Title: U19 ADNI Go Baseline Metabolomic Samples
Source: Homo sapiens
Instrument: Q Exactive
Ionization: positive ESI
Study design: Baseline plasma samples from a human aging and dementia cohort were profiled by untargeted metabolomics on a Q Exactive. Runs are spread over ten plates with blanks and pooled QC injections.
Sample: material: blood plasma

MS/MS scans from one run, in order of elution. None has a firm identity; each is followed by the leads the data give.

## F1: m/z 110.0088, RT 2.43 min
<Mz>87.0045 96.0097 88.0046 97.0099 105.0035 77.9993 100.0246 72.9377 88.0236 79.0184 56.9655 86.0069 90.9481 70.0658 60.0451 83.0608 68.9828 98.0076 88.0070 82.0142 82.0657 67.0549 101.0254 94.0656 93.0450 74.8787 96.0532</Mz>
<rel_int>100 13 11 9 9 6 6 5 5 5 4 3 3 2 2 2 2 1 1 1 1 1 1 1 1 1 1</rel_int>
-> Reads as magnesium adduct ion (MgC3H4NO2+).

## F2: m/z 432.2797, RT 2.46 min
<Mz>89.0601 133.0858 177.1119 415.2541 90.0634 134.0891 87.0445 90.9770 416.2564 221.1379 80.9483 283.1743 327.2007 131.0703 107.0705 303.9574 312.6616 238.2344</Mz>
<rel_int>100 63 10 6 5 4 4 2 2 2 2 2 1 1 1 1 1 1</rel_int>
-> [M+NH4]+ of C18H38O10, probably Nonaethylene glycol, OCCOCCOCCOCCOCCOCCOCCOCCOCCO. Likely class: Organooxygen compounds.
Candidates for C18H38O10 [M+NH4]+, with the chance of each: Nonaethylene glycol, OCCOCCOCCOCCOCCOCCOCCOCCOCCO 0.87; something else 0.13
Peaks: 87.0445 = C4H7O2+; 89.0601 = C4H9O2+ from *CCOCCO; 133.0858 = C6H13O3+ from *CCOCCOCCO; 177.1119 = C8H17O4+ from *CCOCCOCCOCCO; 415.2541 = C18H39O10+ loss of NH3

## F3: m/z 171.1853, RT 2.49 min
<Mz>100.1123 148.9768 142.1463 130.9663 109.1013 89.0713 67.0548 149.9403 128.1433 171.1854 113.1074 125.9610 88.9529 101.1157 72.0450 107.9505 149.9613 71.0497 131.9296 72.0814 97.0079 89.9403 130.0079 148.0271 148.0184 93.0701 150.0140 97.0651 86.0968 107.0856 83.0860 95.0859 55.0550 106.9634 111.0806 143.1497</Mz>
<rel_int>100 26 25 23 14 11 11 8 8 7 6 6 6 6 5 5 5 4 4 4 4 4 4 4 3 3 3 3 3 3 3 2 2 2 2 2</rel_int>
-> Ion C10H23N2+, likely [M+H]+ of C10H22N2; structure open.
Candidates for C10H22N2 [M+H]+, with the chance of each: N,N,N',N'-tetraethylethene-1,2-diamine, CCN(C=CN(CC)CC)CC 0.17; something else 0.83
Peaks: 67.0548 = C5H7+; 72.0814 = C4H10N+ loss of C6H13N; 100.1123 = C6H14N+ loss of C4H9N; 113.1074 = C6H13N2+ loss of C4H10; 128.1433 = C8H18N+ loss of C2H5N; 171.1854 = precursor

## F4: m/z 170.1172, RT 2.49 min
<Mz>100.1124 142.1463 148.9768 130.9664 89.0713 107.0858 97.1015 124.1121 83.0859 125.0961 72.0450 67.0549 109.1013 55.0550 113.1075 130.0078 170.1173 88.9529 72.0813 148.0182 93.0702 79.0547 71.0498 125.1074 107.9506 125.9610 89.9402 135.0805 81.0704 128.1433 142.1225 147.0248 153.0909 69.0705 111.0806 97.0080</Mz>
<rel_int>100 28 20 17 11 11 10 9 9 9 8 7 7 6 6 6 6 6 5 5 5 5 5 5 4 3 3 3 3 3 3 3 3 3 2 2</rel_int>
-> Ion C9H16NO2+, likely [M+H]+ of C9H15NO2; structure open.
Peaks: 55.0550 = C4H7+; 67.0549 = C5H7+; 71.0498 = C4H7O+ loss of C5H9NO; 72.0450 = C3H6NO+ loss of C6H10O; 72.0813 = C4H10N+ loss of C5H6O2; 79.0547 = C6H7+ loss of C3H9NO2; 83.0859 = C6H11+ loss of C3H5NO2; 93.0702 = C7H9+ loss of C2H7NO2; 97.1015 = C7H13+ loss of C2H3NO2; 100.1124 = C6H14N+ loss of C3H2O2; 107.0858 = C8H11+ loss of CH5NO2; 109.1013 = C8H13+ loss of CH3NO2; 124.1121 = C8H14N+ loss of CH2O2; 125.0961 = C8H13O+ loss of CH3NO; 170.1173 = precursor

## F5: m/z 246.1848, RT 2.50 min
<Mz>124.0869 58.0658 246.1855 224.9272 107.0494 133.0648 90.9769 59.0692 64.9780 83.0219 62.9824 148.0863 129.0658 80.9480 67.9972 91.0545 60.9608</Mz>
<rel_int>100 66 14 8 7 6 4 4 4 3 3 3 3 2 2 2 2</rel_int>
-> [M+H-H2O]+ of C16H25NO2; best candidate, uncertain: Desvenlafaxine, CN(C)CC(c1ccc(O)cc1)C1(O)CCCCC1.

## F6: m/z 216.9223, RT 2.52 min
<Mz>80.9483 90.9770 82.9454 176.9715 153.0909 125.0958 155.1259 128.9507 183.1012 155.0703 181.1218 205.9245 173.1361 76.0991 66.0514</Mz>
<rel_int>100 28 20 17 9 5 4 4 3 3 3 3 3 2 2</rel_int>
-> Reads as salt cluster ion (C2O2ClF3Na3+).

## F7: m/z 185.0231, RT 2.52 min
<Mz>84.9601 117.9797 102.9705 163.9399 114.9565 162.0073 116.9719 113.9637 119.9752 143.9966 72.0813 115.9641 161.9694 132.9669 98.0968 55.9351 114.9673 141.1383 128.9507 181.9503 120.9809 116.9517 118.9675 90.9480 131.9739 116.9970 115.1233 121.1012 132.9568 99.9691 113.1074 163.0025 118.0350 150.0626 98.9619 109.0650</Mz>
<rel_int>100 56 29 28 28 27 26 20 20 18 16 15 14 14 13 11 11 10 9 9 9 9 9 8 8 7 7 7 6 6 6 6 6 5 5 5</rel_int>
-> Likely inorganic or metal-containing ion.

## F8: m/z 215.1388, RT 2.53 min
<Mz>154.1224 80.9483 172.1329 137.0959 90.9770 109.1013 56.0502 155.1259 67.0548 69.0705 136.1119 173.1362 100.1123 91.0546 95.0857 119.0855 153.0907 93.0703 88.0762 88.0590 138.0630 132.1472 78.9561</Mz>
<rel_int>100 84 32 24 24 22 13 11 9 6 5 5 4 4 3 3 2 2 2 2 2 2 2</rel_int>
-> [M+H]+ of C10H18N2O3; best candidate, uncertain: Dethiobiotin, CC1NC(=O)NC1CCCCCC(=O)O.
Candidates for C10H18N2O3 [M+H]+, with the chance of each: Dethiobiotin, CC1NC(=O)NC1CCCCCC(=O)O 0.61; 2-[1-[(carbamoylamino)methyl]cyclohexyl]acetic acid, NC(=O)NCC1(CC(=O)O)CCCCC1 0.10; something else 0.29
Peaks: 56.0502 = C3H6N+; 67.0548 = C5H7+; 69.0705 = C5H9+; 109.1013 = C8H13+; 136.1119 = C9H14N+ loss of CH5NO3; 137.0959 = C9H13O+ loss of CH6N2O2; 154.1224 = C9H16NO+ loss of CH3NO2; 172.1329 = C9H18NO2+ loss of HNCO

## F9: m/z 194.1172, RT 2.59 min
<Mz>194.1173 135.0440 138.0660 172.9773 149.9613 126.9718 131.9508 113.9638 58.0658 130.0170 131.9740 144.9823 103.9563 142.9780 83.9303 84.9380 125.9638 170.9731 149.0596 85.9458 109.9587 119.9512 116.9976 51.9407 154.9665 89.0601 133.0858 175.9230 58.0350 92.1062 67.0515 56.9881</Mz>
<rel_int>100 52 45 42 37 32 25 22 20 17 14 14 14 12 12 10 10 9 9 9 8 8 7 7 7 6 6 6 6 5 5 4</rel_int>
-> Ion formula C11H16NO2+; adduct and structure open. This scan alone may not settle the call. Much of the strong signal is not assigned to this ion.

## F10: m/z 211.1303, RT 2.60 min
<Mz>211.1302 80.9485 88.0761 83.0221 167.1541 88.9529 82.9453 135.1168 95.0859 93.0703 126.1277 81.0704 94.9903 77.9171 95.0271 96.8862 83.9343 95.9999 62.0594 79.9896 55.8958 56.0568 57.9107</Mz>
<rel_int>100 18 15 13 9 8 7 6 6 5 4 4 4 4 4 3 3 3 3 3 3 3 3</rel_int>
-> Ion formula C10H20NaO3+; adduct and structure open. Another ion of the same compound would help confirm this.

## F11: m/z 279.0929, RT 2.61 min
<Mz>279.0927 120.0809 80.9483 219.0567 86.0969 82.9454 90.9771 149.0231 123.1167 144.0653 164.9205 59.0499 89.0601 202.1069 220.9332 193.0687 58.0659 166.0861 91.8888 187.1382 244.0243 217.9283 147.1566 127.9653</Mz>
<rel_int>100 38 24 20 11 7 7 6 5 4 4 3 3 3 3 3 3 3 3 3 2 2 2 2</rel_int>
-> Small ions: 120.0809 C8H10N+, 86.0969 C5H12N+. Commonly read as 120.0809 (phenylalanine immonium), 86.0969 (leucine or isoleucine immonium), though other structures fit.

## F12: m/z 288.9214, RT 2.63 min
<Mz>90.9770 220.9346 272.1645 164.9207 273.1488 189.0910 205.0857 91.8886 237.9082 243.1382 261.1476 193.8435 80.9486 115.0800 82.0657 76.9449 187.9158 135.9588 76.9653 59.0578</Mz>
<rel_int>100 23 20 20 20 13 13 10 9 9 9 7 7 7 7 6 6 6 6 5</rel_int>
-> Likely inorganic or metal-containing ion. This scan alone may not settle the call.

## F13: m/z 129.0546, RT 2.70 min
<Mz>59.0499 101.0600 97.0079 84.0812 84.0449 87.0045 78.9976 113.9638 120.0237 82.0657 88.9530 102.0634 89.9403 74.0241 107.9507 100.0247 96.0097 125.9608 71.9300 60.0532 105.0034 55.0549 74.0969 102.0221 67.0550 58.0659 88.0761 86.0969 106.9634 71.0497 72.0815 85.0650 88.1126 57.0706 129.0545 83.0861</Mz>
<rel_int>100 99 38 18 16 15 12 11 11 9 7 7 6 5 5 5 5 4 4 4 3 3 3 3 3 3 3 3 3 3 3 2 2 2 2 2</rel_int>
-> Mass differences fit CO to 101.0600. Small ions: 101.0600 C5H9O2+.

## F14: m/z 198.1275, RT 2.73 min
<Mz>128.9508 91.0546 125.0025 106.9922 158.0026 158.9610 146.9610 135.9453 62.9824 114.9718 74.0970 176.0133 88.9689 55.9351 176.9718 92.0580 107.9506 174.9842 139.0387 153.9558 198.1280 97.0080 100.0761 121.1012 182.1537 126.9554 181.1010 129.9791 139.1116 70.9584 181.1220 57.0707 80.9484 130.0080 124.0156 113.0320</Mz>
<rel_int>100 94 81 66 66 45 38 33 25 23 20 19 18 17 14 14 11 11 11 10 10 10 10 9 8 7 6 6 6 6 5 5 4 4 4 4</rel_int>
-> Tentative composition C14H16N+. Much of the strong signal is not assigned to this ion.

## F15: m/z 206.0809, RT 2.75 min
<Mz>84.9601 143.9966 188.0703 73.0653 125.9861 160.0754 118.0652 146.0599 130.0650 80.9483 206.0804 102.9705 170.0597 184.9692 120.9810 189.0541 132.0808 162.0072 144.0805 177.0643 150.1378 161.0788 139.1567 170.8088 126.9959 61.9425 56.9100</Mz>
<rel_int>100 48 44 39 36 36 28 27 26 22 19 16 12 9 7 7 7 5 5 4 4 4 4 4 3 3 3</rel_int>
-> Tentative composition C11H12NO3+.

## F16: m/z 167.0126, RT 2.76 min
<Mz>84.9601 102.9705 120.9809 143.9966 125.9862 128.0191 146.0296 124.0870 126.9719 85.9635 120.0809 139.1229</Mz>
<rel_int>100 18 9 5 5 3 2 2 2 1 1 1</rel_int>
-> Likely inorganic or metal-containing ion.
